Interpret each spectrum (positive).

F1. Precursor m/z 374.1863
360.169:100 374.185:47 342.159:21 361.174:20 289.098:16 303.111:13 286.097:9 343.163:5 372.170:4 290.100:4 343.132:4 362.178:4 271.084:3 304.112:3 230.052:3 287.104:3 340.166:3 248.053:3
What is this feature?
Best ion formula, uncertain: C20H25FN3O3+. Eluted at 171 s.
Annotated peaks: 374.185 precursor | 360.169 C19H23FN3O3+ loss of CH2 | 342.159 C19H21FN3O2+ loss of CH4O | 303.111 C16H16FN2O3+ loss of C4H9N | 289.098 C15H14FN2O3+ loss of C5H11N | 286.097 C15H13FN3O2+ loss of C5H12O

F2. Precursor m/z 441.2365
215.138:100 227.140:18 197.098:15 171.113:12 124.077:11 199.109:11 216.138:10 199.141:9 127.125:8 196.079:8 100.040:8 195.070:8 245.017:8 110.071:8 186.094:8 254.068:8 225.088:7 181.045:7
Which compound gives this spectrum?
Small ions: 124.077 C7H10NO+, 100.040 C4H6NO2+. Eluted at 162 s.

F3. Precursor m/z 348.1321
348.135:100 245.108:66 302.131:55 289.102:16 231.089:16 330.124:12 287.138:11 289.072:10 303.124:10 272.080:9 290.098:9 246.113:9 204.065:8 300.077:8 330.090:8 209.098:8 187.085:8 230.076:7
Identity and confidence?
Best ion formula, uncertain: C17H19FN3O4+. A better scan would help confirm this. Eluted at 205 s.
Annotated peaks: 348.135 precursor | 330.124 C17H17FN3O3+ loss of H2O | 302.131 C16H17FN3O2+ loss of CH2O2 | 300.077 C15H11FN3O3+ loss of C2H8O | 287.138 C16H19N2O3+ loss of CFNO | 272.080 C14H11FN3O2+ loss of C3H8O2 | 245.108 C14H14FN2O+ | 209.098 C12H14FO2+ | 187.085 C11H11N2O+

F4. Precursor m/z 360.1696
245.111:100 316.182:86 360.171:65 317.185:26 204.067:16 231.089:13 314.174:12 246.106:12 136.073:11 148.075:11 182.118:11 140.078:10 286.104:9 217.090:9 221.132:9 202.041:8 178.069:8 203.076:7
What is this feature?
Best ion formula, uncertain: C19H23FN3O3+. Likely class: Quinolines and derivatives. Eluted at 173 s.
Annotated peaks: 360.171 precursor | 316.182 C18H23FN3O+ loss of CO2 | 231.089 C16H11N2+ | 202.041 C10H5FN3O+ | 136.073 C3H10N3O3+

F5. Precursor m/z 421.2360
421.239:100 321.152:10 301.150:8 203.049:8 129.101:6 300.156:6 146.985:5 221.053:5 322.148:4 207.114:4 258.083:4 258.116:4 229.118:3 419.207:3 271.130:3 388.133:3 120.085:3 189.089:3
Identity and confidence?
Candidate ion formulas, none certain: C19H37N2O6S+ (score 0.14, explains 83%). Eluted at 193 s.

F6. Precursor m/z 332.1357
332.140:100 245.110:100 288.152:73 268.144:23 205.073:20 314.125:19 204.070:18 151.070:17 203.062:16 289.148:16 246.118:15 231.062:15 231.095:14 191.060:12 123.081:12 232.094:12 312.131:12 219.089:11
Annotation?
Mass differences fit H2O to 314.125, HF to 312.131. Small ions: 123.081 C8H11O+. Eluted at 167 s.

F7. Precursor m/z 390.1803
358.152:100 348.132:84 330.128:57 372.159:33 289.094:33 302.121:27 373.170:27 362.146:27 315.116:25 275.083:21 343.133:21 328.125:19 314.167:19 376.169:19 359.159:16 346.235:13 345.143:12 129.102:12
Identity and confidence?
Mass differences fit CH4O to 358.152, C3H6 to 348.132. Eluted at 179 s.

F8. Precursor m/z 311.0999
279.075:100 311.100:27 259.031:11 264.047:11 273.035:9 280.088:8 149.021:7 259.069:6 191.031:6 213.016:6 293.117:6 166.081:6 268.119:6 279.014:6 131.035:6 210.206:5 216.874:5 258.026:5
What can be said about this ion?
Tentatively COC(=O)c1cccnc1Nc1cccc(C(F)(F)F)c1C (C15H13F3N2O2, [M+H]+). A better scan would help confirm this. Eluted at 74 s.
Structure candidates for C15H13F3N2O2 [M+H]+, most likely first: 64% COC(=O)c1cccnc1Nc1cccc(C(F)(F)F)c1C | 36% not listed
Annotated peaks: 311.100 precursor | 279.075 C14H10F3N2O+ loss of CH4O | 213.016 C10H4F3O2+ loss of C5H10N2 | 149.021 C6H4F3O+

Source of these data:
Source given for the study: animalia
Mass spectrometer: maXis
Preparation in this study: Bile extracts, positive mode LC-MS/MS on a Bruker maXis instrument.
Method: positive mode LC-MS/MS, maXis
Material: bile
Data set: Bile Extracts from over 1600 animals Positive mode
